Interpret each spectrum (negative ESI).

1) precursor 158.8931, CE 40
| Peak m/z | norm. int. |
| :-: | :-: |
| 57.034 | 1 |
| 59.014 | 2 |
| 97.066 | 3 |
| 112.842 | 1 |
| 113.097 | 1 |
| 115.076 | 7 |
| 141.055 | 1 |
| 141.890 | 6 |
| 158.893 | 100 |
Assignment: Formula: undetermined. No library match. It comes off at 4.1 min.

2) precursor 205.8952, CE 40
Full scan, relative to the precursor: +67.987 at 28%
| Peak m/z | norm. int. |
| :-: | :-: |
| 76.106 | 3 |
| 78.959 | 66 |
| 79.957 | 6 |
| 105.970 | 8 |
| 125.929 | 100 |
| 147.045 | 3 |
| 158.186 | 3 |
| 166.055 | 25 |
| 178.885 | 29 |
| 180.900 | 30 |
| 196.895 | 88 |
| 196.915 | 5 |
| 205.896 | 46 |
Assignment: Likely inorganic or metal-containing ion. (p = 0.80). It comes off at 4.0 min.

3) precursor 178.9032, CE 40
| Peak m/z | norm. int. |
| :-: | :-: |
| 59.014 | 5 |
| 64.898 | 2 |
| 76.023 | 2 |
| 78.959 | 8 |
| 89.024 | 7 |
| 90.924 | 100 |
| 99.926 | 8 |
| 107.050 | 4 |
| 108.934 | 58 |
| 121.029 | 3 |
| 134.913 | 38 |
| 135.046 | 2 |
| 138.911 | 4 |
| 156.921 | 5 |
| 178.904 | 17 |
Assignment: Likely inorganic or metal-containing ion. (p = 0.80) The spectrum may be mixed. It comes off at 4.1 min.

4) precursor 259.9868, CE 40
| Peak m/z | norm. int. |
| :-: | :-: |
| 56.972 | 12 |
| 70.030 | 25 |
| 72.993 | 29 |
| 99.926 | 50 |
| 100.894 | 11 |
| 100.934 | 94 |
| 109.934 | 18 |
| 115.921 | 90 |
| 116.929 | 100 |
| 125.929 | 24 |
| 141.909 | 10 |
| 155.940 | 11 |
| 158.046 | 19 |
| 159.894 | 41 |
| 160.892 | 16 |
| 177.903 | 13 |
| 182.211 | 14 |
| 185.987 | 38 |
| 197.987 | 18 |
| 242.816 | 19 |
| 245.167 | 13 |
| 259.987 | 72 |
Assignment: Likely inorganic or metal-containing ion. (p = 0.80). It comes off at 4.1 min.

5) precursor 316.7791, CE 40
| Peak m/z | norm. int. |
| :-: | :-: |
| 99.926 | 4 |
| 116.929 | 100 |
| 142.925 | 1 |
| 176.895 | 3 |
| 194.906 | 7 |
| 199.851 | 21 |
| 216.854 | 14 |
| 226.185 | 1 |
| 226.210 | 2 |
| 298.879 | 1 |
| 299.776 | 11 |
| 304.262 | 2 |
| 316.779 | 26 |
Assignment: Likely inorganic or metal-containing ion. (p = 0.80). It comes off at 4.0 min.

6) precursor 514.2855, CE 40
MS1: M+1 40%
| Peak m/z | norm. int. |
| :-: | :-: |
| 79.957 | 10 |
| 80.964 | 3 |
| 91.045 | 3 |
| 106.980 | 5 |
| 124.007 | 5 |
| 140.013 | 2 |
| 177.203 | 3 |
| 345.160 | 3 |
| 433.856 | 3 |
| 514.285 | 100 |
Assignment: Ion C26H44NO7S-, likely [M-H]- of C26H45NO7S; structure open. Class: Steroids and steroid derivatives. (p = 0.79). It comes off at 4.0 min.
Ranked candidates for C26H45NO7S [M-H]-: CC(CCC(=O)NCCS(=O)(=O)O)C1CCC2C3CC(O)C4CC(O)CCC4(C)C3CC(O)C12C (0.26); CC(CCC(=O)NCCS(=O)(=O)O)C1CCC2C3(O)CCC4CC(O)CCC4(C)C3CC(O)C12C (0.11); taurohyocholic acid, CC(CCC(=O)NCCS(=O)(=O)O)C1CCC2C3C(O)C(O)C4CC(O)CCC4(C)C3CCC12C (0.05); something else (0.58)
Peak assignments: 514.285 = C26H44NO7S- precursor; 124.007 = C2H6NO3S-; 106.980 = C2H3O3S-; 80.964 = HO3S-

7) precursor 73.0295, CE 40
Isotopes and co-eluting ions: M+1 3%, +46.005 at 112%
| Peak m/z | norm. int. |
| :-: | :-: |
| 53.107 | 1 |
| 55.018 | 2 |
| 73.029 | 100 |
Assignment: Composition C3H5O2-; not identified further. May be an in-source fragment. (p = 0.98). It comes off at 4.0 min.
Peak assignments: 73.029 = C3H5O2- precursor; 55.018 = C3H3O- loss of H2O

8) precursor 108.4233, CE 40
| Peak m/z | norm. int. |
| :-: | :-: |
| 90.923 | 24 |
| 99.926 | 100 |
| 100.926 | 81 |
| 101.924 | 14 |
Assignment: Likely inorganic or metal-containing ion. (p = 0.80). It comes off at 4.0 min.

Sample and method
Acquired on: Thermo Q Exactive HF-X Orbitrap
Study design: Mice were infected intraperitoneally with Escherichia coli and serum was collected 48 hours later to study changes in microbial metabolites. Infected mice are compared with uninfected controls by non-targeted metabolomics.
Sample metadata: run type: pooled QC; method: negative ion data-dependent MS/MS; material: Blood (serum); chromatography: HILIC; SeQuant ZIC- pHILIC (150 x 2.1mm,5um)
Data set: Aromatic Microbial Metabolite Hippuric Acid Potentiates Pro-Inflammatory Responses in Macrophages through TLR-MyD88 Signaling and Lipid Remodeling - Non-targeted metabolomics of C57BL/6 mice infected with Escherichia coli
